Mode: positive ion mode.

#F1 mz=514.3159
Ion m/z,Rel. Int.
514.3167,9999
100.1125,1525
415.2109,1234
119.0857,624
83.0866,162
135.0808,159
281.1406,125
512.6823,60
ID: Formula candidates: C30H44NO6+ (86% of fragment height). Small ions: 135.0808 C9H11O+, 119.0857 C9H11+, 100.1125 C6H14N+. Elutes at 37 s.

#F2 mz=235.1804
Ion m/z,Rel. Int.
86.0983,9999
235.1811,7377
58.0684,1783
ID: Ion formula C14H23N2O+; adduct and structure open. This scan alone may not settle the call. Some main peaks are unassigned, so the spectrum may be mixed. Elutes at 38 s.

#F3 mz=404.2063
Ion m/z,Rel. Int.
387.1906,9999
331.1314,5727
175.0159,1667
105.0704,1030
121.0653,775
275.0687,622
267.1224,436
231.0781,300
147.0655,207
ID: Ion formula probably C22H30NO6+. Some main peaks are unassigned, so the spectrum may be mixed. Elutes at 39 s.

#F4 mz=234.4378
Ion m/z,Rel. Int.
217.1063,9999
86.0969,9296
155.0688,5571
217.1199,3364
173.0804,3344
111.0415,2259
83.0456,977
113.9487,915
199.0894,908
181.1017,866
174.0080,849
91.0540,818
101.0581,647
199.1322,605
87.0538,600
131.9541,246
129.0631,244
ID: Not annotated. Elutes at 40 s.

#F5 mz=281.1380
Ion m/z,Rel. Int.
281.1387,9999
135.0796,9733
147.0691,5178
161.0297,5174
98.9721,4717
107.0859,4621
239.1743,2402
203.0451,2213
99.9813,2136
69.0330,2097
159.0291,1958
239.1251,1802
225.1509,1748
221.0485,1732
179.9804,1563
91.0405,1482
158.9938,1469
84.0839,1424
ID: Ion formula probably C15H21O5+. Elutes at 41 s.

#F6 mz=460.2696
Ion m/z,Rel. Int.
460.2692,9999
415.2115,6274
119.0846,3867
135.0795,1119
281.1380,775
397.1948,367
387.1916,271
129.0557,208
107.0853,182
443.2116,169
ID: Ion formula probably C26H38NO6+. Elutes at 41 s.
Assigned peaks: m/z 119.0846 C9H11+ | m/z 135.0795 C9H11O+ | m/z 281.1380 C15H21O5+ | m/z 415.2115 C24H31O6+ (loss of C2H7N) | m/z 460.2692 C26H38NO6+ (precursor)

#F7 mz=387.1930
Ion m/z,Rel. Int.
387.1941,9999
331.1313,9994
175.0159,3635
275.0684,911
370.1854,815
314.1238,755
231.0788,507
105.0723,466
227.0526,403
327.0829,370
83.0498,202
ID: Formula candidates: C18H31N2O5S+ (66% of fragment height). Neutral losses: C4H8 to 331.1313. Elutes at 49 s.

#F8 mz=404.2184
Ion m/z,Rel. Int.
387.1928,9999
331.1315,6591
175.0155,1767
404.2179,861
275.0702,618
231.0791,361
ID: Reads as metal adduct ion. Elutes at 49 s.

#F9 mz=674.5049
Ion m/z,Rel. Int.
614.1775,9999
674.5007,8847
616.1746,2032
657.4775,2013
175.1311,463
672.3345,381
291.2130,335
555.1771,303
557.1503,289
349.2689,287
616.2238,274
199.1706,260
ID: Ion formula probably C33H72NO12+. Some main peaks are unassigned, so the spectrum may be mixed. Elutes at 50 s.

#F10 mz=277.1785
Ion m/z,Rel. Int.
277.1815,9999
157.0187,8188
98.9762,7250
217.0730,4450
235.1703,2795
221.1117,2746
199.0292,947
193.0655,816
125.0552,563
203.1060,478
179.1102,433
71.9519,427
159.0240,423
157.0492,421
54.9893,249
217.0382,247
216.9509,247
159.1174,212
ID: Reads as calcium adduct ion (CaC11H29N2O3+). Elutes at 54 s.

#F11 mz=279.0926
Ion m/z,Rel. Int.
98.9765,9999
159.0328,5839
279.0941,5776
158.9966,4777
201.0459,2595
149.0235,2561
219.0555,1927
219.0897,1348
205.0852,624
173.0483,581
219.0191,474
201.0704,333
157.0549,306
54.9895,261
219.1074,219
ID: Ion formula C18H16OP+; adduct and structure open. Some main peaks are unassigned, so the spectrum may be mixed. Elutes at 54 s.

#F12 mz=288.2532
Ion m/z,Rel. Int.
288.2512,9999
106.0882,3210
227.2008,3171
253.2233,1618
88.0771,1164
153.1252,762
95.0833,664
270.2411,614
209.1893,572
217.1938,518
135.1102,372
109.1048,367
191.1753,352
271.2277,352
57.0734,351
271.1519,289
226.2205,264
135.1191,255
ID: Ion formula C16H34NO3+; adduct and structure open. This scan alone may not settle the call. Elutes at 54 s.

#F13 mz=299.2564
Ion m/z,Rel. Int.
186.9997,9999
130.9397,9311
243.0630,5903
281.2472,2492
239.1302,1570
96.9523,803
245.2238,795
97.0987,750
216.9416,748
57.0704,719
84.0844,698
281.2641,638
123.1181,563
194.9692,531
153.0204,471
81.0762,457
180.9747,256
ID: Ion formula probably C18H35O3+. This scan alone may not settle the call. Some main peaks are unassigned, so the spectrum may be mixed. Elutes at 54 s.

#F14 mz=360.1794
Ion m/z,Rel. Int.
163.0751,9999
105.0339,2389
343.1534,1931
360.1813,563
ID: [M+NH4]+ of C20H22O5; a weak lead is Di(propylene glycol) dibenzoate, CC(COCC(C)OC(=O)c1ccccc1)OC(=O)c1ccccc1 or something close to it. Elutes at 57 s.
Assigned peaks: m/z 105.0339 C7H5O+ | m/z 163.0751 C10H11O2+ | m/z 343.1534 C20H23O5+ (loss of NH3) | m/z 360.1813 C20H26NO5+ (precursor)
Structure candidates for C20H22O5 [M+NH4]+, most likely first: Di(propylene glycol) dibenzoate, CC(COCC(C)OC(=O)c1ccccc1)OC(=O)c1ccccc1 40% | 3-(3-benzoyloxypropoxy)propyl benzoate, O=C(OCCCOCCCOC(=O)c1ccccc1)c1ccccc1 8% | 2-(2-benzoyloxypropoxy)propyl benzoate, CC(COC(=O)c1ccccc1)OCC(C)OC(=O)c1ccccc1 4% | 2-(1-benzoyloxypropan-2-yloxy)propyl benzoate, CC(COC(=O)c1ccccc1)OC(C)COC(=O)c1ccccc1 3% | other 45%

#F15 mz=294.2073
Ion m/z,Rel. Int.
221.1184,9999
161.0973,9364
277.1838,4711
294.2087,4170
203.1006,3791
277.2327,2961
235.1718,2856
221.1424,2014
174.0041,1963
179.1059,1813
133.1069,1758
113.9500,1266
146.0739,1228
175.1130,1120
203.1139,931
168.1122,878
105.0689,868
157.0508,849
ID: Ion formula C17H28NO3+; adduct and structure open. This scan alone may not settle the call. Elutes at 59 s.

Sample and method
Source: Homo sapiens
Sample metadata: material: plasma
Study: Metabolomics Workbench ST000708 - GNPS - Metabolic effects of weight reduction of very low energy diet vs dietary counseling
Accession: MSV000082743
